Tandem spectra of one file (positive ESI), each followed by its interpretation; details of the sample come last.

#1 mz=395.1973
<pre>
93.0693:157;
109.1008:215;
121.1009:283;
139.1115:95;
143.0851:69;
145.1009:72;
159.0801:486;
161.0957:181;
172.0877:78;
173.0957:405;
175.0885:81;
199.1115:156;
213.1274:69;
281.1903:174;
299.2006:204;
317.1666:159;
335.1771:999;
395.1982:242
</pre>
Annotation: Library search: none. Ranked ion formulas (unconfirmed): C21H32O5P+ (score 0.15, explains 100%). Mass differences fit C2H4O2 to 335.1771. Low-mass fragments fit 139.1115 C9H15O+, 109.1008 C8H13+, 93.0693 C7H9+. It comes off at 11.8 min.

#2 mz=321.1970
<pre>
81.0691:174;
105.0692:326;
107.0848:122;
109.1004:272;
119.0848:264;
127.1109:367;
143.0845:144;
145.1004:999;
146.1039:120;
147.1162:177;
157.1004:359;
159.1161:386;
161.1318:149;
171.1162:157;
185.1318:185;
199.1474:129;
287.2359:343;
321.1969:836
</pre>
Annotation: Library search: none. Ranked ion formulas (unconfirmed): C20H30ClO+ (score 0.19, explains 87%). Low-mass fragments fit 161.1318 C12H17+, 119.0848 C9H11+, 109.1004 C8H13+, 107.0848 C8H11+, 105.0692 C8H9+, 81.0691 C6H9+. It comes off at 12.7 min.

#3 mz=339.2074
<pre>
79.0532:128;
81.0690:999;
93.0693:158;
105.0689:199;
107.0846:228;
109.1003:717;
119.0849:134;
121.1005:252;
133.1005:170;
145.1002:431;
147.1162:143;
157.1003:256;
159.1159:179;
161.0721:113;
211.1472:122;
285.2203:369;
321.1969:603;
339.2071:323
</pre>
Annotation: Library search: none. Ranked ion formulas (unconfirmed): C21H27N2O2+ (score 0.42, explains 84%); C19H32O3P+ (score 0.22, explains 87%); C20H32ClO2+ (score 0.12, explains 93%). Mass differences fit H2O to 321.1969. Low-mass fragments fit 119.0849 C9H11+, 109.1003 C8H13+, 107.0846 C8H11+, 105.0689 C8H9+, 93.0693 C7H9+, 81.0690 C6H9+. It comes off at 12.7 min.

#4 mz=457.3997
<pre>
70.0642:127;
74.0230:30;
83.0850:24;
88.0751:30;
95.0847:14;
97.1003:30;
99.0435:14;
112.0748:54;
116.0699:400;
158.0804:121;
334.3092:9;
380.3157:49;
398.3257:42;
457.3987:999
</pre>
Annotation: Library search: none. Ranked ion formulas (unconfirmed): C26H53N2O4+ (score 0.77, explains 97%). If right, neutral C26H52N2O4, [M+H]+. If C26H53N2O4+: assigned ions: 398.3257 C23H44NO4+, 380.3157 C23H42NO3+, 158.0804 C7H12NO3+, 116.0699 C5H10NO2+, 112.0748 C6H10NO+, 97.1003 C7H13+, 88.0751 C4H10NO+, 83.0850 C6H11+, 74.0230 C2H4NO2+, 70.0642 C4H8N+. Mass differences fit C3H9N to 398.3257. It comes off at 13.1 min.

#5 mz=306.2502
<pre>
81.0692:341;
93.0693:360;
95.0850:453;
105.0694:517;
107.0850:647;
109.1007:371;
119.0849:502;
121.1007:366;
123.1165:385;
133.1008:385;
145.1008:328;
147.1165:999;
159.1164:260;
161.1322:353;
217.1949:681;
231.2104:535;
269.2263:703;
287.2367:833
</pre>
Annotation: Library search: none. Formula: undetermined. Low-mass fragments fit 123.1165 C9H15+, 109.1007 C8H13+, 105.0694 C8H9+, 95.0850 C7H11+, 93.0693 C7H9+, 81.0692 C6H9+. It comes off at 11.8 min.

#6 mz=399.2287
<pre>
81.0692:144 "C6H9+";
105.0695:101 "C8H9+";
107.0848:183 "C8H11+";
109.1007:282 "C8H13+";
119.0852:117 "C9H11+";
121.1006:74;
133.1008:84;
145.1005:463;
147.1165:96;
157.1008:245;
159.1163:998;
161.0724:151 "C8H14ClO+";
171.1168:80;
185.1318:118;
211.1480:147;
267.2100:105 "C20H27+";
285.2213:125 "C20H29O+";
321.1974:999 "C20H30ClO+ (C2H6O3 lost)"
</pre>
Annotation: Best ion formula, uncertain: C22H36ClO4+. It comes off at 13.4 min.

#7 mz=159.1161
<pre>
91.0538:181 "C7H7+ (C5H8 lost)";
105.0693:287 "C8H9+ (C4H6 lost)";
115.0541:281 "C9H7+ (C3H8 lost)";
119.0854:123 "C9H11+ (C3H4 lost)";
129.0696:462 "C10H9+ (C2H6 lost)";
131.0851:181;
142.0768:727;
144.0931:163 "C11H12+•";
146.0725:43;
157.1009:559;
159.1167:999
</pre>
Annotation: Best ion formula, uncertain: C12H15+. It comes off at 12.2 min.

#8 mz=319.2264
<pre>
81.0694:212 "C6H9+";
95.0853:223 "C7H11+";
105.0694:216 "C8H9+";
109.1007:299 "C8H13+";
119.0850:245 "C9H11+";
127.1115:233;
131.0850:183;
135.0801:161 "C9H11O+";
143.0854:289;
145.1007:618;
157.1009:361;
159.1164:269;
179.0615:200;
183.1164:158;
283.2054:238 "C20H27O+ (2 H2O lost)";
285.2213:254;
301.2178:179;
317.2475:999
</pre>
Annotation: The ion is C20H31O3+. It comes off at 13.3 min.

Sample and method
Organism or sample type: Dictyota pinnatifida
MS platform: impact II
Preparation in this study: Organic extracts (MeOH; BuOH and EtOAc fractions of Dichothrix) analyzed by LC-MS/MS on a Bruker impact II.
Title: Sea Urchin Feeding studies
Repository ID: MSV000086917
